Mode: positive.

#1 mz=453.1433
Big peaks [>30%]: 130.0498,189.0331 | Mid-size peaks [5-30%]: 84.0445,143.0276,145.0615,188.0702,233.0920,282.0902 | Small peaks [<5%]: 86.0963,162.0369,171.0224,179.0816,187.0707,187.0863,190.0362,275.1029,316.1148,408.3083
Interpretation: C19H25N4O7S+; most likely C19H24N4O7S as [M+H]+. No structure assigned. Confidence 0.74. Elutes at 161 s.
Fragment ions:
m/z 84.0445 C4H6NO+
m/z 130.0498 C5H8NO3+
m/z 143.0276 C5H7N2OS+
m/z 145.0615 C5H9N2O3+
m/z 188.0702 C11H10NO2+
m/z 233.0920 C12H13N2O3+
m/z 282.0902 C12H16N3O3S+
Candidates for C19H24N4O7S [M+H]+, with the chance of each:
CC(=O)NC(CCC(=O)NC(CSC=Nc1ccccc1)C(=O)NCC(=O)O)C(=O)O (in silico) (18%)
other (82%)

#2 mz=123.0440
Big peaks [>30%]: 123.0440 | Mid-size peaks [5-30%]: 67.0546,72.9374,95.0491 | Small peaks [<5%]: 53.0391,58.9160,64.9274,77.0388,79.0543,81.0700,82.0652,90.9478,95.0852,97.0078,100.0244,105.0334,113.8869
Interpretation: Composition C7H7O2+; not identified further. Elutes at 96 s.

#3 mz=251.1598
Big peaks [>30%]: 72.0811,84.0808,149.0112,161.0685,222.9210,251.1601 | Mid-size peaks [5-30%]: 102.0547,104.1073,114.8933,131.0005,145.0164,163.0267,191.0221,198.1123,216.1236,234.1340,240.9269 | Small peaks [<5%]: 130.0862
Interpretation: Tentative composition C10H23N2O5+. Confidence 0.54. Elutes at 14 s.
Fragment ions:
m/z 72.0811 C4H10N+
m/z 84.0808 C5H10N+
m/z 102.0547 C4H8NO2+
m/z 104.1073 C5H14NO+
m/z 130.0862 C6H12NO2+
m/z 198.1123 C10H16NO3+ loss of 2 H2O + NH3
m/z 216.1236 C10H18NO4+ loss of H2O + NH3
m/z 234.1340 C10H20NO5+ loss of NH3
m/z 251.1601 C10H23N2O5+ (precursor)

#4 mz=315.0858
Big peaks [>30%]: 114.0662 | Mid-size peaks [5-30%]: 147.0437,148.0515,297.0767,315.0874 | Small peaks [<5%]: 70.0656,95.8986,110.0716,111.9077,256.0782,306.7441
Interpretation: Tentative composition C17H15O6+. This scan alone may not settle the call. Elutes at 133 s.

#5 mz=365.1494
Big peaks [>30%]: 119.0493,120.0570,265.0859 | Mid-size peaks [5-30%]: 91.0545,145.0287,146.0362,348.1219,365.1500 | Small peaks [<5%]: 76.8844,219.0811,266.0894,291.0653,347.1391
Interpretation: Ranked ion formulas (unconfirmed): C21H21N2O4+ 0.89; C13H25N4O6S+ 0.09. Top candidate: [M+H]+ of C21H20N2O4. Under C21H21N2O4+: main product ions: 348.1219 C21H18NO4+, 291.0653 C18H11O4+, 265.0859 C17H13O3+, 145.0287 C9H5O2+, 119.0493 C8H7O+, 91.0545 C7H7+. Elutes at 160 s.

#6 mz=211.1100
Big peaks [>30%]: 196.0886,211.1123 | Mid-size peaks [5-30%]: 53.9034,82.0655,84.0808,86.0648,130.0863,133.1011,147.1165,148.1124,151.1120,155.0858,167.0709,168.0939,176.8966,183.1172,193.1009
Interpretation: Precursor loses H2O to 193.1009. Small ions: 167.0709 C9H11O3+, 155.0858 C12H11+, 148.1124 C10H14N+, 147.1165 C11H15+, 133.1011 C10H13+, 82.0655 C5H8N+. Elutes at 149 s.

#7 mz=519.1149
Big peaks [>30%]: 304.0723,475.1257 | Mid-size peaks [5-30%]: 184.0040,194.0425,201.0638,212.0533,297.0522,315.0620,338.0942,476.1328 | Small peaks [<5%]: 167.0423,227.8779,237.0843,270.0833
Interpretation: Reads as iron adduct ion (FeC18H29N3O11+). Confidence 0.73. Elutes at 160 s.

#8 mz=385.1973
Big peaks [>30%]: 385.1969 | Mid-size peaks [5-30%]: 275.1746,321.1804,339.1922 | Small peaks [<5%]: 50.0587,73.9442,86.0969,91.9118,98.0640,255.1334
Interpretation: Tentative composition C18H29N2O7+. Confidence 0.53. Elutes at 124 s.
Fragment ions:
m/z 86.0969 C5H12N+
m/z 255.1334 C12H19N2O4+
m/z 275.1746 C16H23N2O2+
m/z 321.1804 C17H25N2O4+ loss of CH2O2 + H2O
m/z 339.1922 C17H27N2O5+ loss of CH2O2
m/z 385.1969 C18H29N2O7+ (precursor)

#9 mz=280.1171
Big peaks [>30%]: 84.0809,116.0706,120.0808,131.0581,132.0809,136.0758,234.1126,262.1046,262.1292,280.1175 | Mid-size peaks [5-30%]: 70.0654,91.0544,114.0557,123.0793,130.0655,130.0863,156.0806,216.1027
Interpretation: Tentative composition C14H18NO5+. Confidence 0.74. Elutes at 34 s.
Fragment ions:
m/z 70.0654 C4H8N+
m/z 84.0809 C5H10N+
m/z 91.0544 C7H7+
m/z 114.0557 C5H8NO2+
m/z 116.0706 C5H10NO2+
m/z 120.0808 C8H10N+
m/z 130.0655 C9H8N+
m/z 130.0863 C6H12NO2+
m/z 132.0809 C9H10N+
m/z 136.0758 C8H10NO+
m/z 156.0806 C11H10N+
m/z 216.1027 C13H14NO2+ loss of CH2O2 + H2O
m/z 234.1126 C13H16NO3+ loss of CH2O2
m/z 280.1175 C14H18NO5+ (precursor)

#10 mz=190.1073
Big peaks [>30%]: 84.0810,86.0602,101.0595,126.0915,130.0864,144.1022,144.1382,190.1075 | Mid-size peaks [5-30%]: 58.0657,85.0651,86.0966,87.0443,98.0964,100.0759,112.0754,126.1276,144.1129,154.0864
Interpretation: Composition C8H16NO4+; not identified further. Likely class: Carboxylic acids and derivatives. Confidence 1.00. Elutes at 26 s.
Fragment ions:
m/z 58.0657 C3H8N+
m/z 84.0810 C5H10N+
m/z 85.0651 C5H9O+
m/z 86.0602 C4H8NO+
m/z 86.0966 C5H12N+
m/z 87.0443 C4H7O2+
m/z 98.0964 C6H12N+ loss of C2H4O4
m/z 100.0759 C5H10NO+ loss of C3H6O3
m/z 101.0595 C5H9O2+ loss of C3H7NO2
m/z 112.0754 C6H10NO+ loss of C2H6O3
m/z 126.0915 C7H12NO+ loss of CH2O2 + H2O
m/z 130.0864 C6H12NO2+ loss of C2H4O2
m/z 144.1022 C7H14NO2+ loss of CH2O2
m/z 154.0864 C8H12NO2+ loss of 2 H2O
m/z 190.1075 C8H16NO4+ (precursor)

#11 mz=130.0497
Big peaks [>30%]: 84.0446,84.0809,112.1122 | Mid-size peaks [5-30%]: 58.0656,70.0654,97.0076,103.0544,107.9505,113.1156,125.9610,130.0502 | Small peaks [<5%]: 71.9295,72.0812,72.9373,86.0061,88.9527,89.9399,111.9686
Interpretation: C5H8NO3+; most likely C5H7NO3 as [M+H]+. No structure assigned. Likely class: Carboxylic acids and derivatives. Confidence 0.80. Elutes at 159 s.
Fragment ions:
m/z 58.0656 C3H8N+ loss of C2O3
m/z 84.0446 C4H6NO+ loss of CH2O2
m/z 130.0502 C5H8NO3+ (precursor)
Candidates, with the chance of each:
Pyroglutamic acid, O=C1CCC(C(=O)O)N1 as [M+H]+ (45%)
glutamic acid, NC(CCC(=O)O)C(=O)O as [M+H-H2O]+ (9%)
other (46%)

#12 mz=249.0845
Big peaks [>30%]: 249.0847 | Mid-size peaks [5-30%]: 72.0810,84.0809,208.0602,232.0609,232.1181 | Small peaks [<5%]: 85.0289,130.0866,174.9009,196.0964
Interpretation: C10H14N2NaO4+; most likely C10H14N2O4 as [M+Na]+. No structure assigned. Likely class: Carboxylic acids and derivatives. This ion alone may not settle the call. Confidence 0.76. Elutes at 31 s.
Fragment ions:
m/z 72.0810 C4H10N+
m/z 84.0809 C5H10N+
m/z 85.0289 C4H5O2+
m/z 130.0866 C6H12NO2+
m/z 196.0964 C10H14NO3+ loss of NNaO
m/z 208.0602 C10H10NO4+ loss of H4NNa
m/z 249.0847 C10H14N2NaO4+ (precursor)

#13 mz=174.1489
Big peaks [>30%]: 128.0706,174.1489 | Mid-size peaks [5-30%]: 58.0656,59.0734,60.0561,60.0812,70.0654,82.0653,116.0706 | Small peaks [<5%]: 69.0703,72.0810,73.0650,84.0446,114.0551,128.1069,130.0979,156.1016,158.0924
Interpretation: Composition C9H20NO2+; not identified further. Confidence 0.99. Elutes at 25 s.
Fragment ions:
m/z 58.0656 C3H8N+
m/z 60.0812 C3H10N+
m/z 69.0703 C5H9+
m/z 70.0654 C4H8N+
m/z 82.0653 C5H8N+ loss of C4H12O2
m/z 116.0706 C5H10NO2+ loss of C4H10
m/z 174.1489 C9H20NO2+ (precursor)

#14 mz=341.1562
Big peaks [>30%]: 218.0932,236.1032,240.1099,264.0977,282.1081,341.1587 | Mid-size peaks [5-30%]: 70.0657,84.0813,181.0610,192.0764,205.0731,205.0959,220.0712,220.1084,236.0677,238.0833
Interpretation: Small ions: 84.0813 C5H10N+, 70.0657 C4H8N+. Elutes at 34 s.

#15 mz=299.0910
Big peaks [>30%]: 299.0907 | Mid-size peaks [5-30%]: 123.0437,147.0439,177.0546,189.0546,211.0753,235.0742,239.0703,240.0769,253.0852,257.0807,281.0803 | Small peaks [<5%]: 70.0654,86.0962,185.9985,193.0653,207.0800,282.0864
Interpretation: Precursor loses H2O to 281.0803, C2H2O to 257.0807, C2H4O2 to 239.0703, CH2O2 + H2O to 235.0742. Small ions: 86.0962 C5H12N+, 70.0654 C4H8N+. Elutes at 164 s.

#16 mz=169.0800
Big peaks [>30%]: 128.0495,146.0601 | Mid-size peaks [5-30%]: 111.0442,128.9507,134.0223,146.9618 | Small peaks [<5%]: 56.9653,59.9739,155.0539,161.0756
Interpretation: No annotation. Elutes at 145 s.

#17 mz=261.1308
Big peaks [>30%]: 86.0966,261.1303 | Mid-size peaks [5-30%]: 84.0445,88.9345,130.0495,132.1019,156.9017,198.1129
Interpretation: Small ions: 132.1019 C6H14NO2+, 86.0966 C5H12N+, 84.0445 C4H6NO+. Possible markers: 86.0966 (leucine or isoleucine immonium), 84.0445 (glutamate or glutamine fragment). Elutes at 52 s.

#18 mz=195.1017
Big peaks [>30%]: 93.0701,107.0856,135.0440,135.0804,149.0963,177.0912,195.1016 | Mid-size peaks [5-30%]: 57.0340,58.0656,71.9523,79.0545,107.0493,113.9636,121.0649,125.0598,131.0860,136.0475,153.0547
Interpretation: C11H15O3+; most likely C11H14O3 as [M+H]+. No structure assigned. Confidence 0.87. Elutes at 155 s.
Fragment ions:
m/z 57.0340 C3H5O+
m/z 79.0545 C6H7+
m/z 93.0701 C7H9+
m/z 107.0493 C7H7O+ loss of C4H8O2
m/z 107.0856 C8H11+ loss of C3H4O3
m/z 121.0649 C8H9O+ loss of C3H6O2
m/z 125.0598 C7H9O2+ loss of C4H6O
m/z 131.0860 C10H11+ loss of CH2O2 + H2O
m/z 135.0440 C8H7O2+ loss of C3H8O
m/z 135.0804 C9H11O+ loss of C2H4O2
m/z 149.0963 C10H13O+ loss of CH2O2
m/z 153.0547 C8H9O3+ loss of C3H6
m/z 177.0912 C11H13O2+ loss of H2O
m/z 195.1016 C11H15O3+ (precursor)
Candidates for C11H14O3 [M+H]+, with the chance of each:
Galiellalactone, CC1C=C2C(=O)OC3CCC(C1)C23O (18%)
Dehydrololiolide, (R)-, CC1(C)CC(=O)CC2(C)OC(=O)C=C12 (6%)
4a,5-dimethyl-4,5,6,7-tetrahydroisochromene-1,3-dione, CC1CCC=C2C(=O)OC(=O)CC21C (4%)
8-methyl-2-oxatricyclo[6.3.0.01,5]undecane-3,9-dione, CC12CCC3CC(=O)OC31CCC2=O (3%)
other (69%)

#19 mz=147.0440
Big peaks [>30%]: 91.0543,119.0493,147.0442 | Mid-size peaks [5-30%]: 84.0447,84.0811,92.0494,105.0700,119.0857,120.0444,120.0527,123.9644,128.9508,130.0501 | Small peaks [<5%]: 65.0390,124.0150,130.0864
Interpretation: Precursor loses CO to 119.0493. Small ions: 91.0543 C7H7+, 84.0811 C5H10N+, 84.0447 C4H6NO+. Possible markers: 91.0543 (benzyl or tropylium), 84.0811 (lysine or pipecolate immonium). Elutes at 159 s.

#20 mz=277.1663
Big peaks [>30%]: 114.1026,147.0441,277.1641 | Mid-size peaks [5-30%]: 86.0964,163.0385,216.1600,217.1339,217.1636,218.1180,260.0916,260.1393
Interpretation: Small ions: 114.1026 C5H12N3+, 86.0964 C5H12N+. Ranked ion formulas (unconfirmed): C14H21N4O2+ 0.28. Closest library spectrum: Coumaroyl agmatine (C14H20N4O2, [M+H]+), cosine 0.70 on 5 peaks; too weak to name it. Elutes at 135 s.

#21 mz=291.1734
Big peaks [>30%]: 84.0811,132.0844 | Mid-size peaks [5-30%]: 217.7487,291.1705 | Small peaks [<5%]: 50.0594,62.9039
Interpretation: Tentative composition C13H27N2O3S+. This scan alone may not settle the call. Confidence 0.73. Elutes at 136 s.
Fragment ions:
m/z 84.0811 C5H10N+
m/z 132.0844 C6H14NS+
m/z 291.1705 C13H27N2O3S+ (precursor)

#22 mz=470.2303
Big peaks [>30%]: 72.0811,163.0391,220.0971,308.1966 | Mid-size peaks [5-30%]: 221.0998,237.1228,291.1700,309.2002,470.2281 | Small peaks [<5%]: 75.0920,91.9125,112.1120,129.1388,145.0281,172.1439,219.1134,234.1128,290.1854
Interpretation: Tentatively NCCCN(CCCCNC(=O)C=Cc1ccc(O)c(O)c1)C(=O)C=Cc1ccc(O)c(O)c1 or a related isomer (C25H31N3O6, [M+H]+). Confidence 0.52. Elutes at 160 s.
Fragment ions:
m/z 72.0811 C4H10N+
m/z 163.0391 C9H7O3+
m/z 220.0971 C12H14NO3+
m/z 237.1228 C12H17N2O3+
m/z 291.1700 C16H23N2O3+
m/z 308.1966 C16H26N3O3+
m/z 470.2281 C25H32N3O6+ (precursor)
Candidates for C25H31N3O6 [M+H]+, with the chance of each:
Di-caffeoyl-spermidine, O=C(C=Cc1ccc(O)c(O)c1)NCCCCNCCCNC(=O)C=Cc1ccc(O)c(O)c1 (30%)
NCCCCN(CCCNC(=O)C=Cc1ccc(O)c(O)c1)C(=O)C=Cc1ccc(O)c(O)c1 (11%)
NCCCN(CCCCNC(=O)C=Cc1ccc(O)c(O)c1)C(=O)C=Cc1ccc(O)c(O)c1 (6%)
other (53%)

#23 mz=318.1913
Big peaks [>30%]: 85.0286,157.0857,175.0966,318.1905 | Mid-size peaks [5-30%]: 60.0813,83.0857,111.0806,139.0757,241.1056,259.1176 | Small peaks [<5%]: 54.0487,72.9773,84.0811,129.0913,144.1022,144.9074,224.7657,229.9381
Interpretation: Tentatively the lipid CAR 8:1;O2 (C15H27NO6, [M+H]+). Confidence 0.68. Elutes at 138 s.
Fragment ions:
m/z 60.0813 C3H10N+
m/z 83.0857 C6H11+
m/z 84.0811 C5H10N+
m/z 85.0286 C4H5O2+
m/z 111.0806 C7H11O+
m/z 129.0913 C7H13O2+
m/z 139.0757 C8H11O2+
m/z 144.1022 C7H14NO2+
m/z 157.0857 C8H13O3+
m/z 175.0966 C8H15O4+
m/z 259.1176 C12H19O6+ loss of C3H9N
m/z 318.1905 C15H28NO6+ (precursor)

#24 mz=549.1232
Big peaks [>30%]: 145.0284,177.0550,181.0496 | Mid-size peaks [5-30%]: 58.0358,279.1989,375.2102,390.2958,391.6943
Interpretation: Tentative composition C25H25O14+. Confidence 0.87. Elutes at 166 s.
Fragment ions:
m/z 145.0284 C9H5O2+
m/z 177.0550 C10H9O3+
m/z 181.0496 C9H9O4+

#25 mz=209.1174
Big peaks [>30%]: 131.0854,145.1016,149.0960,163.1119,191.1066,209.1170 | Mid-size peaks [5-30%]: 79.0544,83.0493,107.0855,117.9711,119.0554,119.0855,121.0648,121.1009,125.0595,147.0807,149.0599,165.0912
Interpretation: Tentatively 12-hydroxyjasmonic acid, O=C(O)CC1CCC(=O)C1CC=CCCO or a related isomer (C12H18O4, [M+H-H2O]+). Confidence 0.62. Elutes at 129 s.
Fragment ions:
m/z 79.0544 C6H7+
m/z 83.0493 C5H7O+
m/z 107.0855 C8H11+
m/z 119.0855 C9H11+ loss of C3H6O3
m/z 121.0648 C8H9O+ loss of C4H8O2
m/z 121.1009 C9H13+ loss of C3H4O3
m/z 125.0595 C7H9O2+ loss of C5H8O
m/z 131.0854 C10H11+ loss of C2H6O3
m/z 145.1016 C11H13+ loss of CH2O2 + H2O
m/z 147.0807 C10H11O+ loss of C2H6O2
m/z 149.0599 C9H9O2+ loss of C3H8O
m/z 149.0960 C10H13O+ loss of C2H4O2
m/z 163.1119 C11H15O+ loss of CH2O2
m/z 165.0912 C10H13O2+ loss of C2H4O
m/z 191.1066 C12H15O2+ loss of H2O
m/z 209.1170 C12H17O3+ (precursor)
Candidates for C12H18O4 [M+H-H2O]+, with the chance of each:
12-hydroxyjasmonic acid, O=C(O)CC1CCC(=O)C1CC=CCCO (22%)
4'-hydroxyjasmonic acid, CC(O)C=CCC1C(=O)CCC1CC(=O)O (6%)
other (72%)

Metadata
Species: Mus musculus
Acquired on: Q Exactive
Strain: C57BL/6N
Material: feces
Method: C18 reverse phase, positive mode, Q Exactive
Time: day 62
Setting: normal light:dark cycle
Social defeat: SHC
Latitude and longitude as deposited: 40.10 N, 107.25 W
Treatment: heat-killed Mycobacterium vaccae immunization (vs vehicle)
Data set: ONR Primary - Stool
Repository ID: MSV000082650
